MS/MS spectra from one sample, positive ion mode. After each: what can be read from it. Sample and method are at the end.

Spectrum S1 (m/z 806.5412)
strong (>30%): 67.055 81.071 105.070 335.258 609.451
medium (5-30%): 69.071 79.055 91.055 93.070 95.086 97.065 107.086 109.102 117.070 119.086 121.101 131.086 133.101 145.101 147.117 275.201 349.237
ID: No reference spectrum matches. No formula scored well. Low-mass fragments fit 147.117 C11H15+, 145.101 C11H13+, 133.101 C10H13+, 131.086 C10H11+, 121.101 C9H13+, 119.086 C9H11+, 117.070 C9H9+, 109.102 C8H13+, 107.086 C8H11+, 105.070 C8H9+, 97.065 C6H9O+, 95.086 C7H11+, 93.070 C7H9+, 91.055 C7H7+, 81.071 C6H9+, 79.055 C6H7+. Possible markers: 91.055 (benzyl or tropylium). CE 27.5.

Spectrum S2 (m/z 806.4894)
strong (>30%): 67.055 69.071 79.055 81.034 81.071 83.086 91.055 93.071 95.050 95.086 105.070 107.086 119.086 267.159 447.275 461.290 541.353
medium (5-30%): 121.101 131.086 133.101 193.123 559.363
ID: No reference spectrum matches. No formula scored well. Low-mass fragments fit 133.101 C10H13+, 131.086 C10H11+, 121.101 C9H13+, 119.086 C9H11+, 107.086 C8H11+, 105.070 C8H9+, 95.086 C7H11+, 95.050 C6H7O+, 93.071 C7H9+, 91.055 C7H7+, 83.086 C6H11+. Possible markers: 91.055 (benzyl or tropylium). CE 27.5.

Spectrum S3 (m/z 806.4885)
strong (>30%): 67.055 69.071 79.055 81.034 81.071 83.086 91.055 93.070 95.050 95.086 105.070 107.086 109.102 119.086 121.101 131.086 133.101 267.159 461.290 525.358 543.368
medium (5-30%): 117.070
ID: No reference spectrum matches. No formula scored well. Low-mass fragments fit 133.101 C10H13+, 131.086 C10H11+, 121.101 C9H13+, 119.086 C9H11+, 117.070 C9H9+, 109.102 C8H13+, 107.086 C8H11+, 105.070 C8H9+, 95.086 C7H11+, 95.050 C6H7O+, 93.070 C7H9+, 91.055 C7H7+, 83.086 C6H11+, 81.071 C6H9+, 81.034 C5H5O+, 79.055 C6H7+. Possible markers: 91.055 (benzyl or tropylium). CE 27.5.

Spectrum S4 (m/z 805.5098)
strong (>30%): 67.055 [C5H7+] 79.055 [C6H7+] 81.071 [C6H9+] 91.055 [C7H7+] 93.070 [C7H9+] 95.050 [C6H7O+] 95.086 [C7H11+] 109.065 [C7H9O+] 135.081 [C9H11O+] 273.185 [C18H25O2+] 291.195 [C18H27O3+] 335.258 [C21H35O3+] 625.447 [C39H61O6+]
medium (5-30%): 57.034 [C3H5O+] 69.071 [C5H9+] 105.070 [C8H9+] 107.086 [C8H11+] 113.060 [C6H9O2+] 121.101 [C9H13+] 131.086 [C10H11+] 365.232 [C21H33O5+] 607.436 [C39H59O5+]
ID: Best ion formula, uncertain: C45H73O12+. Estimated probability 0.53. CE 27.5.

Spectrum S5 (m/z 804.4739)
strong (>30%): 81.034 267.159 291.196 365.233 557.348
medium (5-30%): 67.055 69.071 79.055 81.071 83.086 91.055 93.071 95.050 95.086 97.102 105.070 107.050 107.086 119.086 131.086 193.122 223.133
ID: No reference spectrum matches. No formula scored well. Low-mass fragments fit 131.086 C10H11+, 119.086 C9H11+, 107.086 C8H11+, 107.050 C7H7O+, 105.070 C8H9+, 97.102 C7H13+, 95.086 C7H11+, 95.050 C6H7O+, 93.071 C7H9+, 91.055 C7H7+, 81.034 C5H5O+. Possible markers: 91.055 (benzyl or tropylium). CE 27.5.

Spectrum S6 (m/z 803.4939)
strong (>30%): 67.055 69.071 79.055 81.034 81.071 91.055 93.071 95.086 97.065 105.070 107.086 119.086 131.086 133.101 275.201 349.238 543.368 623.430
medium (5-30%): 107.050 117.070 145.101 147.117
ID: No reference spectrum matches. No formula scored well. Precursor loses C6H12O6 to 623.430. Low-mass fragments fit 147.117 C11H15+, 145.101 C11H13+, 133.101 C10H13+, 131.086 C10H11+, 119.086 C9H11+, 117.070 C9H9+, 107.086 C8H11+, 107.050 C7H7O+, 105.070 C8H9+, 97.065 C6H9O+, 95.086 C7H11+, 93.071 C7H9+, 91.055 C7H7+, 81.034 C5H5O+. Possible markers: 91.055 (benzyl or tropylium). CE 27.5.

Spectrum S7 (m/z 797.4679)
strong (>30%): 81.071 [C6H9+] 85.029 [C4H5O2+] 95.086 [C7H11+] 107.086 [C8H11+] 109.102 [C8H13+] 119.086 [C9H11+] 121.101 [C9H13+] 133.101 [C10H13+] 141.018 [C6H5O4+] 203.180 [C15H23+] 423.362 [C30H47O+] 441.373 [C30H49O2+]
medium (5-30%): 93.070 [C7H9+] 95.013 [C5H3O2+] 105.070 [C8H9+] 135.117 [C10H15+] 147.117 [C11H15+] 149.133 [C11H17+] 161.133 [C12H17+] 163.149 [C12H19+] 175.149 [C13H19+] 217.195 [C16H25+]
ID: Tentatively Soyasaponin III, CC1(C)CC(O)C2(C)CCC3(C)C(=CCC4C5(C)CCC(OC6OC(C(=O)O)C(O)C(O)C6OC6OC(CO)C(O)C(O)C6O)C(C)(CO)C5CCC43C)C2C1 or a related isomer (C42H68O14, [M+H]+). Estimated probability 0.52. CE 27.5.
Structure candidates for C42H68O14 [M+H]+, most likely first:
- Soyasaponin III, CC1(C)CC(O)C2(C)CCC3(C)C(=CCC4C5(C)CCC(OC6OC(C(=O)O)C(O)C(O)C6OC6OC(CO)C(O)C(O)C6O)C(C)(CO)C5CCC43C)C2C1, p=29%
- other, p=71%

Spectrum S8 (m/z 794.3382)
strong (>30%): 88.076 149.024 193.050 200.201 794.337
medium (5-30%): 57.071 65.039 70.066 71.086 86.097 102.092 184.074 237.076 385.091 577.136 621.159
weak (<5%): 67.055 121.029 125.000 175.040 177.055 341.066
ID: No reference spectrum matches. No formula scored well. Low-mass fragments fit 102.092 C5H12NO+, 88.076 C4H10NO+, 86.097 C5H12N+, 71.086 C5H11+. CE 27.5.

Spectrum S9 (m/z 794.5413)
strong (>30%): 67.055 [C5H7+] 81.071 [C6H9+] 95.086 [C7H11+] 147.044 [C9H7O2+] 577.446 [C35H61O6+]
medium (5-30%): 69.071 [C5H9+] 79.055 [C6H7+] 83.086 [C6H11+] 91.055 [C7H7+] 93.070 [C7H9+] 107.086 [C8H11+] 109.102 [C8H13+] 119.049 [C8H7O+] 121.102 [C9H13+] 133.101 [C10H13+] 135.117 [C10H15+] 307.227 [C19H31O3+] 309.243 [C19H33O3+] 325.237 [C19H33O4+] 327.253 [C19H35O4+] 559.436 [C35H59O5+] 723.483 [C44H67O8+ loss of H9NO3]
ID: Best ion formula, uncertain: C44H76NO11+. Estimated probability 0.63. CE 27.5.

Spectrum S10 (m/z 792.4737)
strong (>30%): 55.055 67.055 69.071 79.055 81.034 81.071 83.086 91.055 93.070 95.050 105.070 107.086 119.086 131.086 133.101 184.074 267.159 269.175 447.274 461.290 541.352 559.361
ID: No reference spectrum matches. No formula scored well. Low-mass fragments fit 133.101 C10H13+, 131.086 C10H11+, 119.086 C9H11+, 107.086 C8H11+, 105.070 C8H9+, 95.050 C6H7O+, 93.070 C7H9+, 91.055 C7H7+, 83.086 C6H11+, 81.034 C5H5O+, 79.055 C6H7+. Possible markers: 91.055 (benzyl or tropylium). CE 27.5.

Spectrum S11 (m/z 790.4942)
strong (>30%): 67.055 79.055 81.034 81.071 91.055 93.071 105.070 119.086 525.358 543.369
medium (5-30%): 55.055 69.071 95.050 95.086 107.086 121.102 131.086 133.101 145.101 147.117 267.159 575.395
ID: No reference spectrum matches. No formula scored well. Low-mass fragments fit 147.117 C11H15+, 145.101 C11H13+, 133.101 C10H13+, 131.086 C10H11+, 121.102 C9H13+, 119.086 C9H11+, 107.086 C8H11+, 105.070 C8H9+, 95.086 C7H11+, 95.050 C6H7O+, 93.071 C7H9+, 91.055 C7H7+, 81.071 C6H9+, 81.034 C5H5O+. Possible markers: 91.055 (benzyl or tropylium). CE 27.5.

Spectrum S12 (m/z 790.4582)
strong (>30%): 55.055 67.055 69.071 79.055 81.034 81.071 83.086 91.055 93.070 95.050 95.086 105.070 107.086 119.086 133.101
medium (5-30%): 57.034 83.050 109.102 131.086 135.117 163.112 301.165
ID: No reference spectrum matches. No formula scored well. Low-mass fragments fit 163.112 C11H15O+, 135.117 C10H15+, 133.101 C10H13+, 131.086 C10H11+, 119.086 C9H11+, 109.102 C8H13+, 107.086 C8H11+, 105.070 C8H9+, 95.086 C7H11+, 95.050 C6H7O+, 93.070 C7H9+, 91.055 C7H7+, 83.086 C6H11+, 83.050 C5H7O+, 81.071 C6H9+. Possible markers: 91.055 (benzyl or tropylium). CE 27.5.

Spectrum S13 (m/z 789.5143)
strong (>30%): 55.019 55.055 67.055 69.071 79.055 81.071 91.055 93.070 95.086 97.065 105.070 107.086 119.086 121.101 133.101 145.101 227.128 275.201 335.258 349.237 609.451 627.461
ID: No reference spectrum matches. No formula scored well. Precursor loses C6H10O5 to 627.461, C6H12O6 to 609.451. Low-mass fragments fit 145.101 C11H13+, 133.101 C10H13+, 121.101 C9H13+, 119.086 C9H11+, 107.086 C8H11+, 105.070 C8H9+, 97.065 C6H9O+, 95.086 C7H11+, 93.070 C7H9+, 91.055 C7H7+, 81.071 C6H9+, 79.055 C6H7+. Possible markers: 91.055 (benzyl or tropylium). CE 27.5.

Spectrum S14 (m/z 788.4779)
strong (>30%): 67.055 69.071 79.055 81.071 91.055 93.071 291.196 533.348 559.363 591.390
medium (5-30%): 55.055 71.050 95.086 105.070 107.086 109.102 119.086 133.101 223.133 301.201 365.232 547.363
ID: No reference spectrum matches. No formula scored well. Low-mass fragments fit 133.101 C10H13+, 119.086 C9H11+, 109.102 C8H13+, 107.086 C8H11+, 105.070 C8H9+, 95.086 C7H11+, 93.071 C7H9+, 91.055 C7H7+. Possible markers: 91.055 (benzyl or tropylium). CE 27.5.

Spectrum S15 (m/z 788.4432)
strong (>30%): 67.055 69.071 79.055 81.071 91.055 93.071 95.086 107.086 135.117 145.101 163.112 227.128 283.154 557.348
medium (5-30%): 55.055 105.070 107.050 109.102 119.086 121.101 275.201 349.237
ID: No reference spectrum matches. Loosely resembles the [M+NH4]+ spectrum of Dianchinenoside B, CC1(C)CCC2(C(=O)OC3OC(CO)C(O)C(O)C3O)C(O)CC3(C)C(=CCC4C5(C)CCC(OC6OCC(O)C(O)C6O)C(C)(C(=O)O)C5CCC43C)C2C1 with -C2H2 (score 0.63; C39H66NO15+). No formula scored well. Low-mass fragments fit 163.112 C11H15O+, 145.101 C11H13+, 135.117 C10H15+, 121.101 C9H13+, 119.086 C9H11+, 109.102 C8H13+, 107.086 C8H11+, 107.050 C7H7O+, 105.070 C8H9+, 95.086 C7H11+, 93.071 C7H9+, 91.055 C7H7+. Possible markers: 91.055 (benzyl or tropylium). CE 27.5.

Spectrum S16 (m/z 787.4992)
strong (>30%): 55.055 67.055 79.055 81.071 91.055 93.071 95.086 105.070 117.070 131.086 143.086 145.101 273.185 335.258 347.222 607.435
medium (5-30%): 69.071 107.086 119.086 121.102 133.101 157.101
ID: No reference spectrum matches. No formula scored well. Precursor loses C6H12O6 to 607.435. Low-mass fragments fit 157.101 C12H13+, 145.101 C11H13+, 143.086 C11H11+, 133.101 C10H13+, 131.086 C10H11+, 121.102 C9H13+, 119.086 C9H11+, 117.070 C9H9+, 107.086 C8H11+, 105.070 C8H9+, 95.086 C7H11+, 93.071 C7H9+, 91.055 C7H7+. Possible markers: 91.055 (benzyl or tropylium). CE 27.5.

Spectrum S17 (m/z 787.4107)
strong (>30%): 67.055 [C5H7+] 79.055 [C6H7+] 81.034 [C5H5O+] 81.071 [C6H9+] 91.055 [C7H7+] 93.071 [C7H9+] 269.175 [C15H25O4+] 445.295 [C27H41O5+] 463.306 [C27H43O6+] 607.348 [C33H51O10+]
medium (5-30%): 55.055 [C4H7+] 69.034 [C4H5O+] 69.071 [C5H9+] 83.050 [C5H7O+] 83.086 [C6H11+] 95.086 [C7H11+] 105.071 [C8H9+] 107.086 [C8H11+] 131.086 [C10H11+] 149.133 [C11H17+] 173.045 [C7H9O5+] 413.217 [C21H33O8+]
ID: C39H63O16+; most likely C39H62O16 as [M+H]+. No structure assigned. Estimated probability 0.80. CE 27.5.

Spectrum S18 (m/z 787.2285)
strong (>30%): 317.066 [C16H13O7+]
medium (5-30%): 71.050 [C4H7O+] 85.029 [C4H5O2+] 153.018 [C7H5O4+] 302.042 [C15H10O7+•] 303.050 [C15H11O7+] 479.119 [C22H23O12+]
weak (<5%): 57.034 61.029 97.029 129.055 151.039 229.049 246.052 257.045 273.039 274.047 285.039 287.055 318.069 641.135
ID: Tentatively COc1cc(-c2oc3cc(OC4OC(COC5OC(C)C(O)C(O)C5O)C(O)C(O)C4O)cc(O)c3c(=O)c2OC2OC(CO)C(O)C(O)C2O)ccc1O or a related isomer (C34H42O21, [M+H]+). Class: Flavonoids. Estimated probability 0.52. CE 27.5.
Structure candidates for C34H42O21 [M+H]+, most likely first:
- COc1cc(-c2oc3cc(OC4OC(CO)C(O)C(O)C4O)cc(O)c3c(=O)c2OC2OC(COC3OC(C)C(O)C(O)C3O)C(O)C(O)C2O)ccc1O, p=12%
- COc1cc(-c2oc3cc(OC4OC(CO)C(O)C(O)C4O)cc(O)c3c(=O)c2OC2OC(CO)C(O)C(O)C2OC2OC(C)C(O)C(O)C2O)ccc1O, p=6%
- COc1cc(-c2oc3cc(OC4OC(COC5OC(C)C(O)C(O)C5O)C(O)C(O)C4O)cc(O)c3c(=O)c2OC2OC(CO)C(O)C(O)C2O)ccc1O, p=5%
- COc1ccc(-c2oc3cc(OC4OC(CO)C(O)C(O)C4O)cc(O)c3c(=O)c2OC2OC(COC3OC(C)C(O)C(O)C3O)C(O)C(O)C2O)cc1O, p=5%
- other, p=72%

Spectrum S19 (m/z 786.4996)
strong (>30%): 67.055 [C5H7+] 79.055 [C6H7+] 81.071 [C6H9+] 91.055 [C7H7+] 93.070 [C7H9+] 95.086 [C7H11+] 109.102 [C8H13+] 229.144 [C12H21O4+] 335.258 [C21H35O3+] 489.358 [C30H49O5+]
medium (5-30%): 55.055 [C4H7+] 57.034 [C3H5O+] 69.071 [C5H9+] 105.070 [C8H9+] 107.086 [C8H11+] 119.086 [C9H11+] 121.101 [C9H13+] 131.086 [C10H11+] 173.118 [C9H17O3+] 261.221 [C18H29O+] 297.170 [C16H25O5+] 557.384
ID: Best ion formula, uncertain: C41H72NO13+. Estimated probability 0.56. CE 27.5.

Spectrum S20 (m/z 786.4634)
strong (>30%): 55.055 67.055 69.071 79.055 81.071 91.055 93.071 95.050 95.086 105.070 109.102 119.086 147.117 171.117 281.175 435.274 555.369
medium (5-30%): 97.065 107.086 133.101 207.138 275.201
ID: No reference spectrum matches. No formula scored well. Low-mass fragments fit 171.117 C13H15+, 147.117 C11H15+, 133.101 C10H13+, 119.086 C9H11+, 109.102 C8H13+, 107.086 C8H11+, 105.070 C8H9+, 97.065 C6H9O+, 95.086 C7H11+, 95.050 C6H7O+, 93.071 C7H9+, 91.055 C7H7+. Possible markers: 91.055 (benzyl or tropylium). CE 27.5.

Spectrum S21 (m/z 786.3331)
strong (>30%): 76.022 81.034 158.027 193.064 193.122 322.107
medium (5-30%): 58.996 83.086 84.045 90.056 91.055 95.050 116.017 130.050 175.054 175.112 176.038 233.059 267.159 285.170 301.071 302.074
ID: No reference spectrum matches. No formula scored well. Low-mass fragments fit 130.050 C5H8NO3+, 95.050 C6H7O+, 91.055 C7H7+, 90.056 C3H8NO2+, 84.045 C4H6NO+, 83.086 C6H11+. CE 27.5.

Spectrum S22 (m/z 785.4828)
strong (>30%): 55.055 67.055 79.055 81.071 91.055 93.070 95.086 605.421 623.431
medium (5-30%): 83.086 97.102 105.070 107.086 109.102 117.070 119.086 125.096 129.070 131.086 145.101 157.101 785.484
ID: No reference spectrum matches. No formula scored well. Precursor loses C6H10O5 to 623.431, C6H12O6 to 605.421. Low-mass fragments fit 157.101 C12H13+, 145.101 C11H13+, 131.086 C10H11+, 129.070 C10H9+, 125.096 C8H13O+, 119.086 C9H11+, 117.070 C9H9+, 109.102 C8H13+, 107.086 C8H11+, 105.070 C8H9+, 97.102 C7H13+, 95.086 C7H11+, 93.070 C7H9+, 91.055 C7H7+, 83.086 C6H11+, 81.071 C6H9+. Possible markers: 91.055 (benzyl or tropylium). CE 27.5.

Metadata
Source given for the study: Robinia pseudoacacia
Instrument: Q Exactive
Project: Reference metabolome of Robinia pseudoacacia, several tissues, redundant spectra removed
